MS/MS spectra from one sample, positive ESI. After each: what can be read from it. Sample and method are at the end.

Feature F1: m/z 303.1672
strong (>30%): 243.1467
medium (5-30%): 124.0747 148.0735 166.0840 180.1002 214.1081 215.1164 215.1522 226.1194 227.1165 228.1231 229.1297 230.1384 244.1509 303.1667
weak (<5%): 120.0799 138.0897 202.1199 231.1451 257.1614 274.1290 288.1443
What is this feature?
[M+H]+ of C17H22N2O3; a weak lead is CCC1=C(C)C(=O)NC1=Cc1[nH]c(C)c(CCC(=O)O)c1C or something close to it. Likely class: Tetrapyrroles and derivatives. Retention time: 301 s.
Chance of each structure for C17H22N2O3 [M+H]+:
- CCC1=C(C)C(=O)NC1=Cc1[nH]c(C)c(CCC(=O)O)c1C (0.20)
- CCC1=C(CC)C(=Cc2[nH]cc(CCC(=O)O)c2C)NC1=O (0.04)
- CCC1=C(C)C(=O)NC1=Cc1cc(C)c(CCCC(=O)O)[nH]1 (0.03)
- not listed (0.73)
Peak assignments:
- m/z 124.0747 C7H10NO+
- m/z 166.0840 C9H12NO2+
- m/z 180.1002 C10H14NO2+
- m/z 215.1164 C13H15N2O+
- m/z 215.1522 C14H19N2+
- m/z 227.1165 C14H15N2O+
- m/z 243.1467 C15H19N2O+
- m/z 303.1667 C17H23N2O3+ (precursor)

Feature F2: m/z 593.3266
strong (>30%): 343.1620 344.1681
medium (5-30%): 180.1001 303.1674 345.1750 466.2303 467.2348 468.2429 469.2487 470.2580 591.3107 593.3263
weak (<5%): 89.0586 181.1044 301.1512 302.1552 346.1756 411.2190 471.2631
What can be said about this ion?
Ion C33H45N4O6+, likely [M+H]+ of C33H44N4O6; structure open. Likely class: Tetrapyrroles and derivatives. Retention time: 302 s.
Chance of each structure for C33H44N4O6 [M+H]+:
- CCC1=C(C)C(=O)NC1CC1=NC(=Cc2[nH]c(CC3NC(=O)C(CC)C3C)c(C)c2CCC(=O)O)C(CCC(=O)O)=C1C (in silico) (0.12)
- CCC=C(C)C(Cc1[nH]c(C=C2N=C(CC3NC(=O)C(C)=C3CC)C(C)=C2CCC(=O)O)c(CCC(=O)O)c1C)NC=O (0.04)
- not listed (0.84)
Peak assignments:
- m/z 345.1750 C14H25N4O6+
- m/z 466.2303 C26H32N3O5+
- m/z 469.2487 C30H33N2O3+
- m/z 593.3263 C33H45N4O6+ (precursor)

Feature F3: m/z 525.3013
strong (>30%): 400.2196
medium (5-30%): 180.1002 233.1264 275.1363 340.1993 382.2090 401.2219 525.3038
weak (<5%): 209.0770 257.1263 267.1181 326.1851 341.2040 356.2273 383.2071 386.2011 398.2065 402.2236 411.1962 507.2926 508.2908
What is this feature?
Formula candidates: C30H41N2O6+ 0.15. Retention time: 303 s.

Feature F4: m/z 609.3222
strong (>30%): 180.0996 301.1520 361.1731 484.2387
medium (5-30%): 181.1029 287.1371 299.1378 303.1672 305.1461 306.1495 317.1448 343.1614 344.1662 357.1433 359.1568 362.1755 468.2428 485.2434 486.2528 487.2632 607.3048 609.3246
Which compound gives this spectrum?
Ion C33H45N4O7+, likely [M+H]+ of C33H44N4O7; structure open. Likely class: Tetrapyrroles and derivatives. A better scan would help confirm this. Retention time: 305 s.
Chance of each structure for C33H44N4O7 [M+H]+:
- CCC1=C(C)C(Cc2[nH]c(Cc3[nH]c(CC4NC(=O)C(C)=C4CCO)c(C)c3CCC(=O)O)c(CCC(=O)O)c2C)NC1=O (0.22)
- CC=C1C(=O)NC(Cc2[nH]c(Cc3[nH]c(=CC4NC(=O)C(C)C4CC)c(=CO)c3CCC(=O)O)c(CCC(=O)O)c2C)C1C (0.03)
- CCC1C(=O)NC(Cc2[nH]c(Cc3[nH]c(C=C4NC(=O)C(C)C4CC)c(C)c3CCC(=O)O)c(CCC(=O)O)c2C)C1=CO (0.03)
- not listed (0.72)
Peak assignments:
- m/z 299.1378 C17H19N2O3+
- m/z 317.1448 C12H21N4O6+
- m/z 484.2387 C26H34N3O6+
- m/z 487.2632 C28H39O7+
- m/z 609.3246 C33H45N4O7+ (precursor)

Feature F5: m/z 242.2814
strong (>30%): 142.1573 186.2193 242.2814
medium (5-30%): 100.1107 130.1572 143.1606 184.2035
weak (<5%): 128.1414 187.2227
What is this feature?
Likely Tetrabutylammonium, CCCC[N+](CCCC)(CCCC)CCCC (C16H36N, [M]+). A better scan would help confirm this. Retention time: 306 s.
Chance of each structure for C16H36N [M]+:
- Tetrabutylammonium, CCCC[N+](CCCC)(CCCC)CCCC (0.78)
- not listed (0.22)
Peak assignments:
- m/z 100.1107 C6H14N+
- m/z 130.1572 C8H20N+
- m/z 142.1573 C9H20N+
- m/z 184.2035 C12H26N+
- m/z 186.2193 C12H28N+
- m/z 242.2814 C16H36N+ (precursor)

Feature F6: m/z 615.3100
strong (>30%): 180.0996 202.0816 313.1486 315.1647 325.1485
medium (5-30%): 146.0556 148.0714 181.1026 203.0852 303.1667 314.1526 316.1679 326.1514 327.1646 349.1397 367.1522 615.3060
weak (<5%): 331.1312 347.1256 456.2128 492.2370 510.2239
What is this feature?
Tentatively Urobilinogen, CCC1=C(C)C(Cc2[nH]c(Cc3[nH]c(CC4NC(=O)C(C)=C4CC)c(C)c3CCC(=O)O)c(CCC(=O)O)c2C)NC1=O (C33H44N4O6, [M+Na]+). Likely class: Tetrapyrroles and derivatives. Retention time: 328 s.
Chance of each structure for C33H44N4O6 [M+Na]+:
- Urobilinogen, CCC1=C(C)C(Cc2[nH]c(Cc3[nH]c(CC4NC(=O)C(C)=C4CC)c(C)c3CCC(=O)O)c(CCC(=O)O)c2C)NC1=O (0.55)
- CCC1=C(C)C(Cc2[nH]c(Cc3[nH]c(CC4NC(=O)C(CC)=C4C)c(C)c3CCC(=O)O)c(CCC(=O)O)c2C)NC1=O (0.16)
- not listed (0.29)
Peak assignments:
- m/z 510.2239 C30H33NNaO5+

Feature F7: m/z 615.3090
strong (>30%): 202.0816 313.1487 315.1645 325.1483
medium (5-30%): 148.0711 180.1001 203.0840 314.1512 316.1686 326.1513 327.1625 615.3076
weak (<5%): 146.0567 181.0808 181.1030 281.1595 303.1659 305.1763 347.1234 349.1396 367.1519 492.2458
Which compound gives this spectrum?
Tentatively Urobilinogen, CCC1=C(C)C(Cc2[nH]c(Cc3[nH]c(CC4NC(=O)C(C)=C4CC)c(C)c3CCC(=O)O)c(CCC(=O)O)c2C)NC1=O (C33H44N4O6, [M+Na]+). Likely class: Tetrapyrroles and derivatives. Retention time: 329 s.
Chance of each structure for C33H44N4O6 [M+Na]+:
- Urobilinogen, CCC1=C(C)C(Cc2[nH]c(Cc3[nH]c(CC4NC(=O)C(C)=C4CC)c(C)c3CCC(=O)O)c(CCC(=O)O)c2C)NC1=O (0.55)
- CCC1=C(C)C(Cc2[nH]c(Cc3[nH]c(CC4NC(=O)C(CC)=C4C)c(C)c3CCC(=O)O)c(CCC(=O)O)c2C)NC1=O (0.16)
- not listed (0.29)
Peak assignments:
- m/z 148.0711 C4H10N3O3+
- m/z 615.3076 C33H44N4NaO6+ (precursor)

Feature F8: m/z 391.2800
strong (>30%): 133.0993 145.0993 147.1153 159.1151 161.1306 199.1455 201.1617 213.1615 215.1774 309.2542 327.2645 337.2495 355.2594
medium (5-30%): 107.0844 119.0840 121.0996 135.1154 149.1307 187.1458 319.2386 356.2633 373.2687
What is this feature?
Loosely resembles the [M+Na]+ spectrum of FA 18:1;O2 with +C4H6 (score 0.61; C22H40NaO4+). Formula candidates: C19H39N2O6+ 0.57. The first would be C19H38N2O6 as [M+H]+. Under C19H39N2O6+: fragments: 373.2687 C19H37N2O5+, 355.2594 C19H35N2O4+, 337.2495 C19H33N2O3+, 327.2645 C18H35N2O3+, 319.2386 C19H31N2O2+, 309.2542 C18H33N2O2+, 215.1774 C16H23+, 213.1615 C16H21+, 201.1617 C15H21+, 187.1458 C14H19+, 161.1306 C12H17+, 159.1151 C12H15+, 149.1307 C11H17+, 147.1153 C11H15+, 145.0993 C11H13+, 135.1154 C10H15+, 133.0993 C10H13+, 121.0996 C9H13+, 119.0840 C9H11+, 107.0844 C8H11+. Precursor loses H2O to 373.2687, 2 H2O to 355.2594, 3 H2O to 337.2495, CH2O2 + H2O to 327.2645. Retention time: 332 s.

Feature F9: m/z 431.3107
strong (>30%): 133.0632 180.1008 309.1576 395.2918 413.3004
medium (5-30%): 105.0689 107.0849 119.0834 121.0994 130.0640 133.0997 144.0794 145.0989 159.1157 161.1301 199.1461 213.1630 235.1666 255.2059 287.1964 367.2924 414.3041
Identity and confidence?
Ion formula probably C27H43O4+. A better scan would help confirm this. Retention time: 333 s.
Peak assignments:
- m/z 105.0689 C8H9+
- m/z 107.0849 C8H11+
- m/z 121.0994 C9H13+
- m/z 133.0632 C9H9O+
- m/z 133.0997 C10H13+
- m/z 159.1157 C12H15+
- m/z 199.1461 C15H19+
- m/z 213.1630 C16H21+
- m/z 235.1666 C15H23O2+
- m/z 395.2918 C27H39O2+
- m/z 413.3004 C27H41O3+

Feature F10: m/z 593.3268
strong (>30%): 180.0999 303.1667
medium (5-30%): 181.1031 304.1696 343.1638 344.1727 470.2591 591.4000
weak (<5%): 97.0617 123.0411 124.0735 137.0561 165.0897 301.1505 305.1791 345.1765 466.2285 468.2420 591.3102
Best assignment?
Tentatively Urobilinogen, CCC1=C(C)C(Cc2[nH]c(Cc3[nH]c(CC4NC(=O)C(C)=C4CC)c(C)c3CCC(=O)O)c(CCC(=O)O)c2C)NC1=O (C33H44N4O6, [M+H]+). Likely class: Tetrapyrroles and derivatives. Retention time: 334 s.
Chance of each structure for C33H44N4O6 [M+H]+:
- Urobilinogen, CCC1=C(C)C(Cc2[nH]c(Cc3[nH]c(CC4NC(=O)C(C)=C4CC)c(C)c3CCC(=O)O)c(CCC(=O)O)c2C)NC1=O (0.62)
- CCC1=C(C)C(Cc2[nH]c(Cc3[nH]c(CC4NC(=O)C(CC)=C4C)c(C)c3CCC(=O)O)c(CCC(=O)O)c2C)NC1=O (0.06)
- not listed (0.32)
Peak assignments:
- m/z 344.1727 C22H22N3O+
- m/z 470.2591 C26H36N3O5+

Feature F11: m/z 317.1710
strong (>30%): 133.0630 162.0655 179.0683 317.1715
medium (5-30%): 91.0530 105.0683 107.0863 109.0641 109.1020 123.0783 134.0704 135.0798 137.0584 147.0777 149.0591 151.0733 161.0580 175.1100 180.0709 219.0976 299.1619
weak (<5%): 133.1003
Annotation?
Formula candidates: C17H26NaO4+ 0.13. Low-mass fragments fit 109.1020 C8H13+, 107.0863 C8H11+. Retention time: 335 s.

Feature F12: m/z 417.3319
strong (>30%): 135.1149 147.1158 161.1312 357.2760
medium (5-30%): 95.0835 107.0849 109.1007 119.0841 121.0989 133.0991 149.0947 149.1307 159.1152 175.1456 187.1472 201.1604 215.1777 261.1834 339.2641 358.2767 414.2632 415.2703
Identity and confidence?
Ion formula probably C27H45O3+. A better scan would help confirm this. Retention time: 339 s.
Chance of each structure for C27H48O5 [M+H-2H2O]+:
- CC(CO)CC(O)CC(C)C1CCC2C3C(O)CC4CC(O)CCC4(C)C3CC(O)C12C (0.04)
- Latimerol, CC(CCCC(CO)CO)C1CCC2C3C(O)CC4CC(O)CCC4(C)C3CC(O)C12C (0.03)
- 5beta-Bufol, CC(CCCC(C)(O)CO)C1CCC2C3C(O)CC4CC(O)CCC4(C)C3CC(O)C12C (0.03)
- not listed (0.90)
Peak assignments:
- m/z 107.0849 C8H11+
- m/z 109.1007 C8H13+
- m/z 119.0841 C9H11+
- m/z 135.1149 C10H15+
- m/z 147.1158 C11H15+
- m/z 149.0947 C10H13O+
- m/z 149.1307 C11H17+
- m/z 159.1152 C12H15+
- m/z 161.1312 C12H17+
- m/z 187.1472 C14H19+
- m/z 215.1777 C16H23+
- m/z 261.1834 C17H25O2+
- m/z 339.2641 C24H35O+
- m/z 357.2760 C24H37O2+

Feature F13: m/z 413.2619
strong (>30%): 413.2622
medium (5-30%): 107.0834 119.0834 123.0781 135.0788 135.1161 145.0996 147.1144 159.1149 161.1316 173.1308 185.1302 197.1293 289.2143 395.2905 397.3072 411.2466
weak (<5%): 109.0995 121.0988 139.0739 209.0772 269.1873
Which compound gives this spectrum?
[M+Na]+ of C24H38O4; a weak lead is 12-Ketolithocholic acid, CC(CCC(=O)O)C1CCC2C3CCC4CC(O)CCC4(C)C3CC(=O)C12C or something close to it. Another ion of the same compound would help confirm this. Retention time: 342 s.
Peak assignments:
- m/z 135.1161 C10H15+
- m/z 161.1316 C12H17+
- m/z 209.0772 C9H14NaO4+
- m/z 413.2622 C24H38NaO4+ (precursor)

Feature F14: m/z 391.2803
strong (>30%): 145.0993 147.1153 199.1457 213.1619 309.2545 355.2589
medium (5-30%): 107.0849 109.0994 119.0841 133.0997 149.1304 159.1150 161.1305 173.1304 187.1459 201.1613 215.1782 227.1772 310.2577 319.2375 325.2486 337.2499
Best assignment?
Ion C24H39O4+, likely [M+H]+ of C24H38O4; structure open. Likely class: Steroids and steroid derivatives. A better scan would help confirm this. Retention time: 345 s.
Chance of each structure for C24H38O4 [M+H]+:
- Apocholic acid, CC(CCC(=O)O)C1CCC2=C3CCC4CC(O)CCC4(C)C3CC(O)C21C (0.30)
- CC(CCC(=O)O)C1CCC2C3CCC4CCCCC4(C)C3C(=O)C(O)C12C (0.06)
- 3beta-Hydroxy-11-oxo-5beta-cholan-24-oic Acid, CC(CCC(=O)O)C1CCC2C3CCC4CC(O)CCC4(C)C3C(=O)CC12C (0.05)
- 3a,7k-chenodeoxy-cholic-acid, CC(CCC(=O)O)C1CCC2C3C(=O)CC4CC(O)CCC4(C)C3CCC12C (0.03)
- not listed (0.56)
Peak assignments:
- m/z 107.0849 C8H11+
- m/z 109.0994 C8H13+
- m/z 119.0841 C9H11+
- m/z 133.0997 C10H13+
- m/z 145.0993 C11H13+
- m/z 147.1153 C11H15+
- m/z 149.1304 C11H17+
- m/z 159.1150 C12H15+
- m/z 161.1305 C12H17+
- m/z 173.1304 C13H17+
- m/z 187.1459 C14H19+
- m/z 199.1457 C15H19+
- m/z 201.1613 C15H21+
- m/z 213.1619 C16H21+
- m/z 215.1782 C16H23+
- m/z 227.1772 C17H23+
- m/z 309.2545 C23H33+
- m/z 325.2486 C23H33O+
- m/z 337.2499 C24H33O+
- m/z 355.2589 C24H35O2+

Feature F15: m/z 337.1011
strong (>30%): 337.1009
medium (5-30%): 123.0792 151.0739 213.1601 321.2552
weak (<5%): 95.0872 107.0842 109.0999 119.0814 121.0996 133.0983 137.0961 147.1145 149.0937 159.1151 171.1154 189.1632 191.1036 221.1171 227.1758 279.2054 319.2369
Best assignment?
Ion formula probably C18H18NaO5+. A better scan would help confirm this. Retention time: 359 s.

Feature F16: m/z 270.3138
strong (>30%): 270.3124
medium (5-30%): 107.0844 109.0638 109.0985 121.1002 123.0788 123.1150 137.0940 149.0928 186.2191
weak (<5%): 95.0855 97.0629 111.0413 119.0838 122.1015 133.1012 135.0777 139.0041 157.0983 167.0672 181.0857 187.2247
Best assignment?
Ion formula probably C18H40N+. A better scan would help confirm this. Retention time: 370 s.

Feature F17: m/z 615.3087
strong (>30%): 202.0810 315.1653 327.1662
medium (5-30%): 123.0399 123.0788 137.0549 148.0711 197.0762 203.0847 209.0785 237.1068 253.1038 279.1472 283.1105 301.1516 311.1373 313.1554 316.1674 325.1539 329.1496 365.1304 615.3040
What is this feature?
Ion formula probably C33H44N4NaO6+. This spectrum alone may not be enough to confirm it. Retention time: 396 s.
Chance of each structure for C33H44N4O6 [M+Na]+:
- Urobilinogen, CCC1=C(C)C(Cc2[nH]c(Cc3[nH]c(CC4NC(=O)C(C)=C4CC)c(C)c3CCC(=O)O)c(CCC(=O)O)c2C)NC1=O (0.28)
- CCC1=C(C)C(Cc2[nH]c(Cc3[nH]c(CC4NC(=O)C(CC)=C4C)c(C)c3CCC(=O)O)c(CCC(=O)O)c2C)NC1=O (0.04)
- not listed (0.68)
Peak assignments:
- m/z 148.0711 C4H10N3O3+

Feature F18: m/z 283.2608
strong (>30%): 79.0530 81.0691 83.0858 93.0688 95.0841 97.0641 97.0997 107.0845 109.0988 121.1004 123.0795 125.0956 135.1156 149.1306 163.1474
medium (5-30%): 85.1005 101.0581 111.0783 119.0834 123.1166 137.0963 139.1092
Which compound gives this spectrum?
Ion C18H35O2+, likely [M+H]+ of C18H34O2; structure open. Retention time: 417 s.
Peak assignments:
- m/z 79.0530 C6H7+
- m/z 81.0691 C6H9+
- m/z 83.0858 C6H11+
- m/z 85.1005 C6H13+
- m/z 93.0688 C7H9+
- m/z 95.0841 C7H11+
- m/z 97.0641 C6H9O+
- m/z 97.0997 C7H13+
- m/z 101.0581 C5H9O2+
- m/z 107.0845 C8H11+
- m/z 121.1004 C9H13+
- m/z 123.1166 C9H15+
- m/z 125.0956 C8H13O+
- m/z 135.1156 C10H15+
- m/z 137.0963 C9H13O+
- m/z 149.1306 C11H17+

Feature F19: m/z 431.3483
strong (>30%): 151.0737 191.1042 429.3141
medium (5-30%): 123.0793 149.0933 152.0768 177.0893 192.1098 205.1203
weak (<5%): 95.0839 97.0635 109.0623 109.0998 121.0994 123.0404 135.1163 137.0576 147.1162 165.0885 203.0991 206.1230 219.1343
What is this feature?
Ion formula probably C28H47O3+. A better scan would help confirm this. Retention time: 417 s.
Chance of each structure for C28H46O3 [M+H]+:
- Cc1c(O)cc2c(c1C)OC(C)(CCCC(C)CCCC(C)CCCC(C)C=O)CC2 (in silico) (0.09)
- Cc1c(O)cc2c(c1C)OC(C)(CCCC(C)CCCC(C)CCC1OC1(C)C)CC2 (in silico) (0.03)
- not listed (0.88)
Peak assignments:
- m/z 151.0737 C9H11O2+
- m/z 177.0893 C11H13O2+
- m/z 191.1042 C12H15O2+
- m/z 205.1203 C13H17O2+

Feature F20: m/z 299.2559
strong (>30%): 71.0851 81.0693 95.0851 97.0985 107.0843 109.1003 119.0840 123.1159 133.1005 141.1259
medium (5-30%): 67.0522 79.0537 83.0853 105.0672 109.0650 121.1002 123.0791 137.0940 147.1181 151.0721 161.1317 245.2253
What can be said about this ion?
Tentatively 10-Oxooctadecanoic acid, CCCCCCCCC(=O)CCCCCCCCC(=O)O (C18H34O3, [M+H]+). Likely class: Fatty Acyls. Retention time: 430 s.
Chance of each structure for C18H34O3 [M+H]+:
- 10-Oxooctadecanoic acid, CCCCCCCCC(=O)CCCCCCCCC(=O)O (0.63)
- not listed (0.37)
Peak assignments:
- m/z 71.0851 C5H11+
- m/z 79.0537 C6H7+
- m/z 81.0693 C6H9+
- m/z 83.0853 C6H11+
- m/z 95.0851 C7H11+
- m/z 107.0843 C8H11+
- m/z 109.0650 C7H9O+
- m/z 109.1003 C8H13+
- m/z 119.0840 C9H11+
- m/z 121.1002 C9H13+
- m/z 123.1159 C9H15+
- m/z 133.1005 C10H13+
- m/z 137.0940 C9H13O+
- m/z 141.1259 C9H17O+
- m/z 147.1181 C11H15+
- m/z 161.1317 C12H17+
- m/z 245.2253 C18H29+

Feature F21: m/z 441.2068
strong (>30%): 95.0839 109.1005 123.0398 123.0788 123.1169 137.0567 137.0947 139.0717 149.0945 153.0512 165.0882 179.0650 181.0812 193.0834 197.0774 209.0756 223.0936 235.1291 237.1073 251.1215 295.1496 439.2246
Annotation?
Formula candidates: C17H33N2O11+ 0.23. Precursor loses C6H10O4 to 295.1496. Low-mass fragments fit 123.1169 C9H15+. Retention time: 442 s.

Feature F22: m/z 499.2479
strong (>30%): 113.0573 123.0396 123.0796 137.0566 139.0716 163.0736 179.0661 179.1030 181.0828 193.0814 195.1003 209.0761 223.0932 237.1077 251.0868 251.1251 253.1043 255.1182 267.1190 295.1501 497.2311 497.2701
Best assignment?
Ion formula probably C23H40NaO10+. Retention time: 444 s.
Peak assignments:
- m/z 113.0573 C4H10NaO2+
- m/z 139.0716 C6H12NaO2+
- m/z 179.0661 C8H12NaO3+
- m/z 179.1030 C9H16NaO2+
- m/z 181.0828 C8H14NaO3+
- m/z 193.0814 C9H14NaO3+
- m/z 209.0761 C9H14NaO4+
- m/z 223.0932 C10H16NaO4+
- m/z 237.1077 C11H18NaO4+

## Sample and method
Source: Homo sapiens
MS platform: maXis
Study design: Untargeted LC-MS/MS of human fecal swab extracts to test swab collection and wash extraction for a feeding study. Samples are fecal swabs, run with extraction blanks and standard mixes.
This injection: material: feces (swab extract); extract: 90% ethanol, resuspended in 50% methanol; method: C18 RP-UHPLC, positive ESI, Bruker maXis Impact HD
Title: feeding study
Tags: human, fecal, swab wash test
Accession: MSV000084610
